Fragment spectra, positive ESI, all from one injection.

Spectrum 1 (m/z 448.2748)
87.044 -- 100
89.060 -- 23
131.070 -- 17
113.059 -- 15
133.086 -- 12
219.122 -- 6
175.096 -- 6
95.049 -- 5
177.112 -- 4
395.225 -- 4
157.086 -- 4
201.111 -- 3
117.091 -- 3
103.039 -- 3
Tentative composition C18H42NO11+. Confidence 0.66. Retention 3.5 min.
Peaks: 87.044: C4H7O2+ | 89.060: C4H9O2+ | 95.049: C6H7O+ | 113.059: C6H9O2+ | 131.070: C6H11O3+ | 175.096: C8H15O4+ | 219.122: C10H19O5+

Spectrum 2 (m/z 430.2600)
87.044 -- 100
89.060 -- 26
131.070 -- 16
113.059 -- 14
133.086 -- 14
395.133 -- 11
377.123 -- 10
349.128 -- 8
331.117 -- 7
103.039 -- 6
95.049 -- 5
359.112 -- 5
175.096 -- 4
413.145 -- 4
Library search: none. No confident formula. By mass alone: 131.070 C6H11O3+, 113.059 C6H9O2+, 103.039 C4H7O3+, 89.060 C4H9O2+, 87.044 C4H7O2+. Possible markers: 89.060 (polyethylene glycol unit). Retention 3.5 min.

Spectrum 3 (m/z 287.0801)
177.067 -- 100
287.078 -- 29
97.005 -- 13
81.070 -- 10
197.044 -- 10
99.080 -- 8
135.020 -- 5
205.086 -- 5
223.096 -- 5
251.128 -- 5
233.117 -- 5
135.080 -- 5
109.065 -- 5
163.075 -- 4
[M+H]+ of C9H20O6P2, probably CCC1(COP(C)(=O)OC)COP(C)(=O)OC1. Class: Organooxygen compounds. This scan alone may not settle the call. Confidence 0.73. Retention 3.6 min.
Peaks: 81.070: C6H9+ | 97.005: CH6O3P+ (C8H15O3P lost) | 99.080: C6H11O+ (C3H10O5P2 lost) | 109.065: C7H9O+ (C2H12O5P2 lost) | 135.020: C4H8O3P+ (C5H13O3P lost) | 135.080: C9H11O+ (H10O5P2 lost) | 177.067: C7H14O3P+ (C2H7O3P lost) | 287.078: precursor
Chance of each structure for C9H20O6P2 [M+H]+: CCC1(COP(C)(=O)OC)COP(C)(=O)OC1, p=73% | none of these, p=27%

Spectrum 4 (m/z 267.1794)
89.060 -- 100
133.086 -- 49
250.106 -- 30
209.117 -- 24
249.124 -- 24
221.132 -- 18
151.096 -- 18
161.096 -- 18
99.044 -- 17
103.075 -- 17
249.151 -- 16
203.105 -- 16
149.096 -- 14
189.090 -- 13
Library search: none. No confident formula. By mass alone: 151.096 C6H15O4+, 149.096 C10H13O+, 103.075 C5H11O2+, 89.060 C4H9O2+. Possible markers: 89.060 (polyethylene glycol unit). Retention 3.6 min.

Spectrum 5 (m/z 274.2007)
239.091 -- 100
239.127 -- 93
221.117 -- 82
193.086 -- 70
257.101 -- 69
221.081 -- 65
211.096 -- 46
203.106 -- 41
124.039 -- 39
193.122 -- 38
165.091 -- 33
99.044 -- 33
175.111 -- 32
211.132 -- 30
The ion is C14H28NO4+. Retention 3.6 min.

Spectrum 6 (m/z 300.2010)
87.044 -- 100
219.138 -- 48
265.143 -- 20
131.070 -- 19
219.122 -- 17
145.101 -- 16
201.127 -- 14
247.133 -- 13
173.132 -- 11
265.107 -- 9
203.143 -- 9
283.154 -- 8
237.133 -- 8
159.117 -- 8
[M+NH4]+ of C12H26O7; best candidate, uncertain: Hexaethylene glycol, OCCOCCOCCOCCOCCOCCO. This scan alone may not settle the call. Confidence 0.57. Retention 3.7 min.
Peaks: 87.044: C4H7O2+ | 131.070: C6H11O3+ (C6H19NO4 lost) | 219.122: C10H19O5+ (C2H11NO2 lost) | 237.133: C10H21O6+ (C2H9NO lost)
Chance of each structure for C12H26O7 [M+NH4]+: Hexaethylene glycol, OCCOCCOCCOCCOCCOCCO, p=57% | none of these, p=43%

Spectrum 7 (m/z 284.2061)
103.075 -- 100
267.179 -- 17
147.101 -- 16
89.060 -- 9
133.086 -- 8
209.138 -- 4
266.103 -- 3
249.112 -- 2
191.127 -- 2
[M+NH4]+ of C12H26O6; best candidate, uncertain: 2,5,8,11,14,17-Hexaoxaoctadecane, COCCOCCOCCOCCOCCOC. Confidence 0.53. Retention 3.7 min.
Peaks: 89.060: C4H9O2+ (C8H21NO4 lost) | 103.075: C5H11O2+ (C7H19NO4 lost) | 147.101: C7H15O3+ (C5H15NO3 lost) | 267.179: C12H27O6+ (NH3 lost)
Chance of each structure for C12H26O6 [M+NH4]+: 2,5,8,11,14,17-Hexaoxaoctadecane, COCCOCCOCCOCCOCCOC, p=53% | none of these, p=47%

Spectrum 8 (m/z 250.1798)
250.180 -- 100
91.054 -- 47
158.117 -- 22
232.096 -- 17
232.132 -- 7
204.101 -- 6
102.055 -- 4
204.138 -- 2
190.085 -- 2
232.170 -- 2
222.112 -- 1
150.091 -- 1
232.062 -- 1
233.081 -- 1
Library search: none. No confident formula. By mass alone: 158.117 C8H16NO2+, 102.055 C4H8NO2+, 91.054 C7H7+. Possible markers: 91.054 (benzyl or tropylium). Retention 3.7 min.

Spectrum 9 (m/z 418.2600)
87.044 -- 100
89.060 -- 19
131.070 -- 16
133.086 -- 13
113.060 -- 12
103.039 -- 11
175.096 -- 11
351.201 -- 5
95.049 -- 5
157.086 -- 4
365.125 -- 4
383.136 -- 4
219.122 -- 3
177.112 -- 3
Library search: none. No confident formula. By mass alone: 131.070 C6H11O3+, 113.060 C6H9O2+, 103.039 C4H7O3+, 89.060 C4H9O2+, 87.044 C4H7O2+. Possible markers: 89.060 (polyethylene glycol unit). Retention 3.7 min.

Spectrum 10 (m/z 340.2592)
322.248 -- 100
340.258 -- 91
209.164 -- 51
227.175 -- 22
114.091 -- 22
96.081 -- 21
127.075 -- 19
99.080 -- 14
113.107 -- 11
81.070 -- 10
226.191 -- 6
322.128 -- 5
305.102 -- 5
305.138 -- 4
[M+H]+ of C18H33N3O3; best candidate, uncertain: O=C1CCCCCNC(=O)CCCCCNC(=O)CCCCCN1. Confidence 0.67. Retention 3.7 min.
Peaks: 81.070: C6H9+ | 96.081: C6H10N+ | 99.080: C6H11O+ | 113.107: C6H13N2+ | 114.091: C6H12NO+ | 127.075: C7H11O2+ | 209.164: C12H21N2O+ (C6H13NO2 lost) | 226.191: C12H24N3O+ (C6H10O2 lost) | 227.175: C12H23N2O2+ (C6H11NO lost) | 322.248: C18H32N3O2+ (H2O lost) | 340.258: precursor
Chance of each structure: O=C1CCCCCNC(=O)CCCCCNC(=O)CCCCCN1 as [M+H]+, p=67% | 6-[6-(6-aminohexanoylamino)hexanoylamino]hexanoic acid, NCCCCCC(=O)NCCCCCC(=O)NCCCCCC(=O)O as [M+H-H2O]+, p=3% | none of these, p=30%

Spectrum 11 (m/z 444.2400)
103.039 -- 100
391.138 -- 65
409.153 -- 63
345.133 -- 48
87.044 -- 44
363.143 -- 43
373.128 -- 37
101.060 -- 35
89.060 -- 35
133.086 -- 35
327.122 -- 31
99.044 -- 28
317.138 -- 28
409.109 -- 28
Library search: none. No confident formula. By mass alone: 103.039 C4H7O3+, 101.060 C5H9O2+, 99.044 C5H7O2+, 89.060 C4H9O2+, 87.044 C4H7O2+. Possible markers: 89.060 (polyethylene glycol unit). Retention 3.7 min.

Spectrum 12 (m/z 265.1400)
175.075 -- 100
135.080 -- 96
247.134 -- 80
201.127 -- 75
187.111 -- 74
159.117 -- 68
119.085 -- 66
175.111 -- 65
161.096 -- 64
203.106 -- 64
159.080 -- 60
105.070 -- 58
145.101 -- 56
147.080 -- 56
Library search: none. No confident formula. Retention 3.8 min.

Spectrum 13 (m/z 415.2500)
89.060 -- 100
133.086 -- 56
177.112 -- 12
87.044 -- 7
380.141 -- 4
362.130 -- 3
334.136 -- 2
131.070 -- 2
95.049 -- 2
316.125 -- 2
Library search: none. Formula candidates: C22H39O5S+ (74% of fragment height). By mass alone: 89.060 C4H9O2+, 87.044 C4H7O2+. Possible markers: 89.060 (polyethylene glycol unit). Retention 3.8 min.

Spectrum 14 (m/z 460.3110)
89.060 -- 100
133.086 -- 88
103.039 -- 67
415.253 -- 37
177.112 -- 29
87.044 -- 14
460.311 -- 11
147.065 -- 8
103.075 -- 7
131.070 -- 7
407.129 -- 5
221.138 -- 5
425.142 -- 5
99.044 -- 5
Tentatively OCCOCCOCCOCCOCCCCOCCOCCOCCOCCO or a related isomer (C20H42O10, [M+NH4]+). Confidence 0.50. Retention 3.8 min.
Peaks: 87.044: C4H7O2+ | 89.060: C4H9O2+ | 99.044: C5H7O2+ | 103.039: C4H7O3+ | 103.075: C5H11O2+ | 131.070: C6H11O3+ | 147.065: C6H11O4+ | 177.112: C8H17O4+ | 221.138: C10H21O5+ | 415.253: C18H39O10+ (C2H7N lost) | 460.311: precursor

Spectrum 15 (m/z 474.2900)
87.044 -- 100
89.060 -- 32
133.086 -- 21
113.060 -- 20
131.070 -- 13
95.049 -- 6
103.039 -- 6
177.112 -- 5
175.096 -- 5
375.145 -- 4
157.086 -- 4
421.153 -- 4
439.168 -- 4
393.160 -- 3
C20H44NO11+; most likely C20H40O11 as [M+NH4]+. No structure assigned. Confidence 0.90. Retention 3.8 min.
Peaks: 87.044: C4H7O2+ | 89.060: C4H9O2+ | 95.049: C6H7O+ | 103.039: C4H7O3+ | 113.060: C6H9O2+ | 131.070: C6H11O3+ | 157.086: C8H13O3+ | 175.096: C8H15O4+ | 177.112: C8H17O4+

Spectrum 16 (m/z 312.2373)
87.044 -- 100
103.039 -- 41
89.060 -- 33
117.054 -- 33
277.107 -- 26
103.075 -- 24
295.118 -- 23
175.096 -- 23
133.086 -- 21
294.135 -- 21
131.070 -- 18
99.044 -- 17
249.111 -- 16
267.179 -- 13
Tentative composition C14H34NO6+. Confidence 0.63. Retention 3.8 min.
Peaks: 87.044: C4H7O2+ | 89.060: C4H9O2+ | 99.044: C5H7O2+ | 103.039: C4H7O3+ | 103.075: C5H11O2+ | 117.054: C5H9O3+ (C9H25NO3 lost) | 131.070: C6H11O3+ (C8H23NO3 lost) | 267.179: C12H27O6+ (C2H7N lost)

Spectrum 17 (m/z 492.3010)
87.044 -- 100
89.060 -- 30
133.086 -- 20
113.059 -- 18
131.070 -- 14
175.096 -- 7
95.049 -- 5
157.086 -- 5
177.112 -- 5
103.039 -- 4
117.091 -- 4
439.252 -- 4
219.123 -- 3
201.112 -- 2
Tentatively OCCOCCOCCOCCOCCOOCCOCCOCCOCCOCCO or a related isomer (C20H42O12, [M+NH4]+). Confidence 0.52. Retention 3.8 min.
Peaks: 87.044: C4H7O2+ | 89.060: C4H9O2+ | 95.049: C6H7O+ | 113.059: C6H9O2+ | 131.070: C6H11O3+ | 157.086: C8H13O3+ | 175.096: C8H15O4+ | 177.112: C8H17O4+
Chance of each structure for C20H42O12 [M+NH4]+: OCCOCCOCCOCCOCCOOCCOCCOCCOCCOCCO, p=20% | none of these, p=80%

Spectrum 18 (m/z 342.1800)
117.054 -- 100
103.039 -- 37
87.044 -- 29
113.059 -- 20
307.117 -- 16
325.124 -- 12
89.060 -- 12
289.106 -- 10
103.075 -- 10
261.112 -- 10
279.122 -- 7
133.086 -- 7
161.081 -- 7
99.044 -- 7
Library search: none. No confident formula. By mass alone: 161.081 C7H13O4+, 117.054 C5H9O3+, 113.059 C6H9O2+, 103.075 C5H11O2+, 103.039 C4H7O3+, 99.044 C5H7O2+, 89.060 C4H9O2+, 87.044 C4H7O2+. Retention 3.8 min.

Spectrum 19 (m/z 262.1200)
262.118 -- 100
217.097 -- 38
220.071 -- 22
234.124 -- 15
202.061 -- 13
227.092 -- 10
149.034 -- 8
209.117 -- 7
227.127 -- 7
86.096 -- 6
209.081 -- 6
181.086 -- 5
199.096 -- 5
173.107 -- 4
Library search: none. No confident formula. By mass alone: 173.107 C11H13N2+, 86.096 C5H12N+. Possible markers: 86.096 (leucine or isoleucine immonium). Retention 3.9 min.

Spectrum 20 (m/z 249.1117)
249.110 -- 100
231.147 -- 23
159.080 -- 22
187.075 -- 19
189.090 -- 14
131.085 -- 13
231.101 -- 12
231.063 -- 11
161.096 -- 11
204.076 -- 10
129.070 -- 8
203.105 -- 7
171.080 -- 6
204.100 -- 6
The ion is C14H17O4+. Confidence 1.00. Retention 3.9 min.
Peaks: 129.070: C10H9+ (C4H8O4 lost) | 131.085: C10H11+ (C4H6O4 lost) | 159.080: C11H11O+ (C3H6O3 lost) | 161.096: C11H13O+ (C3H4O3 lost) | 171.080: C12H11O+ (C2H6O3 lost) | 187.075: C12H11O2+ (C2H6O2 lost) | 189.090: C12H13O2+ (C2H4O2 lost) | 231.101: C14H15O3+ (H2O lost) | 249.110: precursor

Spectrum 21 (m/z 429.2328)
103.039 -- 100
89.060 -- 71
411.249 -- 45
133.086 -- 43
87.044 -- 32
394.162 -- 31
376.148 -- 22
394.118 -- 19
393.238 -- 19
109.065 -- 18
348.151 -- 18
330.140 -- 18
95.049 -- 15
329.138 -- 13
Tentative composition C18H37O11+. Confidence 0.60. Retention 3.9 min.
Peaks: 87.044: C4H7O2+ | 89.060: C4H9O2+ | 95.049: C6H7O+ | 103.039: C4H7O3+ | 109.065: C7H9O+

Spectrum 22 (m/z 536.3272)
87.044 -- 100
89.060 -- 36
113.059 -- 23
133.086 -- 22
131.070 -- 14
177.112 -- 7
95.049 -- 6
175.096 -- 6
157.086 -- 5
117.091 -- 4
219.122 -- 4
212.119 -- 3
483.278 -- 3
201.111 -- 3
C22H50NO13+; most likely C22H46O13 as [M+NH4]+. No structure assigned. Class: Organooxygen compounds. Confidence 0.84. Retention 3.9 min.
Peaks: 87.044: C4H7O2+ | 89.060: C4H9O2+ | 95.049: C6H7O+ | 113.059: C6H9O2+ | 131.070: C6H11O3+ | 157.086: C8H13O3+ | 175.096: C8H15O4+ | 177.112: C8H17O4+

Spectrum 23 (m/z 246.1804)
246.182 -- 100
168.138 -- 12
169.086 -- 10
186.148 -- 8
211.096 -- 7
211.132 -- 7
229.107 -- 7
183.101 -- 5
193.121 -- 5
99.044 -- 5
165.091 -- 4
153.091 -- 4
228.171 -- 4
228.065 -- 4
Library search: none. Formula candidates: C11H24N3O3+ (53% of fragment height). By mass alone: 168.138 C10H18NO+, 99.044 C5H7O2+. Retention 3.9 min.

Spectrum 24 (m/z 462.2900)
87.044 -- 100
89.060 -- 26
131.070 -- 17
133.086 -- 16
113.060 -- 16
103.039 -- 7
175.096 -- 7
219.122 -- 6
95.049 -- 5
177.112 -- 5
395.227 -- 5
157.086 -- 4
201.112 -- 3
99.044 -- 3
C19H44NO11+; most likely C19H40O11 as [M+NH4]+. No structure assigned. Confidence 0.75. Retention 3.9 min.
Peaks: 87.044: C4H7O2+ | 89.060: C4H9O2+ | 95.049: C6H7O+ | 103.039: C4H7O3+ | 113.060: C6H9O2+ | 131.070: C6H11O3+ | 175.096: C8H15O4+ | 177.112: C8H17O4+ | 219.122: C10H19O5+ | 395.227: C18H35O9+ (CH9NO2 lost)
Chance of each structure for C19H40O11 [M+NH4]+: COC(O)COCCOCCOCCOCCOCCOCCOCCOCCO, p=18% | OCCOCCOCCOCCOCCOCCOCCOCCOCCOCO, p=5% | none of these, p=77%

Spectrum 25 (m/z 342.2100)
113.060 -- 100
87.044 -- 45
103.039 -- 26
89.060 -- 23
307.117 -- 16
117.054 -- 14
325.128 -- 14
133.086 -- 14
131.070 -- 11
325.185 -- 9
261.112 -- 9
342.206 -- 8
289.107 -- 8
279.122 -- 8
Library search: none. No confident formula. By mass alone: 131.070 C6H11O3+, 117.054 C5H9O3+, 113.060 C6H9O2+, 103.039 C4H7O3+, 89.060 C4H9O2+, 87.044 C4H7O2+. Possible markers: 89.060 (polyethylene glycol unit). Retention 4.0 min.

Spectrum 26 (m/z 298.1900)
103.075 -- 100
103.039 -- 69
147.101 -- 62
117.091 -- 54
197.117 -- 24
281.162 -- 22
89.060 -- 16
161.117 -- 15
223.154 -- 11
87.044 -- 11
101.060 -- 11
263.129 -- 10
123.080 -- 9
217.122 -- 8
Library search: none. No confident formula. By mass alone: 161.117 C8H17O3+, 147.101 C7H15O3+, 123.080 C8H11O+, 117.091 C6H13O2+, 103.075 C5H11O2+, 89.060 C4H9O2+, 87.044 C4H7O2+. Possible markers: 89.060 (polyethylene glycol unit). Retention 4.0 min.

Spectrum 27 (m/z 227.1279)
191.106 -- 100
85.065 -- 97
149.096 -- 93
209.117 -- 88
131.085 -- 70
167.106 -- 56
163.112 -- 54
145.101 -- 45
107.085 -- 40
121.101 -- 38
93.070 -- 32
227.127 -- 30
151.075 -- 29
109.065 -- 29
[M+H]+ of C12H18O4, probably 12-hydroxyjasmonic acid, O=C(O)CC1CCC(=O)C1CC=CCCO. Confidence 0.84. Retention 4.0 min.
Peaks: 85.065: C5H9O+ (C7H10O3 lost) | 93.070: C7H9+ (C5H10O4 lost) | 107.085: C8H11+ (C4H8O4 lost) | 109.065: C7H9O+ (C5H10O3 lost) | 131.085: C10H11+ (C2H8O4 lost) | 149.096: C10H13O+ (C2H6O3 lost) | 151.075: C9H11O2+ (C3H8O2 lost) | 163.112: C11H15O+ (CH2O2 + H2O lost) | 167.106: C10H15O2+ (C2H4O2 lost) | 191.106: C12H15O2+ (2 H2O lost) | 209.117: C12H17O3+ (H2O lost) | 227.127: precursor
Chance of each structure for C12H18O4 [M+H]+: 12-hydroxyjasmonic acid, O=C(O)CC1CCC(=O)C1CC=CCCO, p=84% | 5-[2-(5-acetyloxolan-2-yl)ethyl]oxolan-2-one, CC(=O)C1CCC(CCC2CCC(=O)O2)O1, p=3% | none of these, p=13%

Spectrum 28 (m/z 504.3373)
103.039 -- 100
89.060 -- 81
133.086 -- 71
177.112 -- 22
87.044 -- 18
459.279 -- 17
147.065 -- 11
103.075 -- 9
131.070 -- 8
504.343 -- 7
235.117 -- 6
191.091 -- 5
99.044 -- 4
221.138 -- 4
C22H50NO11+; most likely C22H46O11 as [M+NH4]+. No structure assigned. Confidence 0.76. Retention 4.0 min.
Peaks: 87.044: C4H7O2+ | 89.060: C4H9O2+ | 103.039: C4H7O3+ | 103.075: C5H11O2+ | 131.070: C6H11O3+ | 147.065: C6H11O4+ | 177.112: C8H17O4+ | 191.091: C8H15O5+ | 235.117: C10H19O6+ | 459.279: C20H43O11+ (C2H7N lost) | 504.343: precursor
Chance of each structure for C22H46O11 [M+NH4]+: CCOCCOCCOCCOCCOCCOCCOCCOCCOCCOCCO, p=30% | none of these, p=70%

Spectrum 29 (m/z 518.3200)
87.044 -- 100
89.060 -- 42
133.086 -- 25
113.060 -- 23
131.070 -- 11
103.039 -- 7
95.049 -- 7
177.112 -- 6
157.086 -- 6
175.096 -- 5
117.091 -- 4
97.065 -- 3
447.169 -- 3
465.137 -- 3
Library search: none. Formula candidates: C24H50NNaO7P+ (86% of fragment height). By mass alone: 157.086 C8H13O3+, 131.070 C6H11O3+, 113.060 C6H9O2+, 103.039 C4H7O3+, 95.049 C6H7O+, 89.060 C4H9O2+, 87.044 C4H7O2+. Possible markers: 89.060 (polyethylene glycol unit). Retention 4.0 min.
